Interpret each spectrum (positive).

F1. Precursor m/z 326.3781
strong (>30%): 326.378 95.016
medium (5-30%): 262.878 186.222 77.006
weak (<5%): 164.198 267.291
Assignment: Ion formula probably C22H48N+. Elutes at 10.5 min.

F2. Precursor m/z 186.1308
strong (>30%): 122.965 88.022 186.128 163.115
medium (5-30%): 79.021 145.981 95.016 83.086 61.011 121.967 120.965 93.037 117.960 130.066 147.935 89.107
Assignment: Not annotated. Elutes at 10.2 min.

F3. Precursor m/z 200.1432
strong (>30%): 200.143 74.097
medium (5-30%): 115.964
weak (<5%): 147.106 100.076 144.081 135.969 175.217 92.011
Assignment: Ion formula probably C14H18N+. Confidence 0.52. Elutes at 10.8 min.
Annotated peaks: m/z 200.143 precursor | m/z 144.081 C10H10N+ loss of C4H8 | m/z 74.097 C4H12N+ loss of C10H6

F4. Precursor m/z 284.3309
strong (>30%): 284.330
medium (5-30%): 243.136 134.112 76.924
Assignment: Ion formula probably C19H42N+. Elutes at 10.5 min.

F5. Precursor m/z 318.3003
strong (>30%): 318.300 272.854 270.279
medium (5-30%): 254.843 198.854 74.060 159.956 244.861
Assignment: Ion formula probably C18H40NO3+. Elutes at 10.5 min.

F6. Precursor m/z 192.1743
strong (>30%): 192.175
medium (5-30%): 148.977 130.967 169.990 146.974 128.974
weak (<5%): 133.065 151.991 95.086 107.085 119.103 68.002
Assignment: Not annotated. Elutes at 10.4 min.

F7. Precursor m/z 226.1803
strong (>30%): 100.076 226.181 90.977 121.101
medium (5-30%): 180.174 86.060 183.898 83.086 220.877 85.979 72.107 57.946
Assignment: Ion formula probably C13H24NO2+. Confidence 0.89. Elutes at 10.2 min.
Annotated peaks: m/z 226.181 precursor | m/z 180.174 C12H22N+ loss of CH2O2 | m/z 121.101 C9H13+ loss of C4H11NO2 | m/z 100.076 C5H10NO+ loss of C8H14O | m/z 86.060 C4H8NO+ loss of C9H16O | m/z 83.086 C6H11+ loss of C7H13NO2

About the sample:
Mass spectrometer: Q Exactive
This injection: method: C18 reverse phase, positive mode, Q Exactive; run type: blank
Dataset: CMI - SEED - Cecum Metabolomics
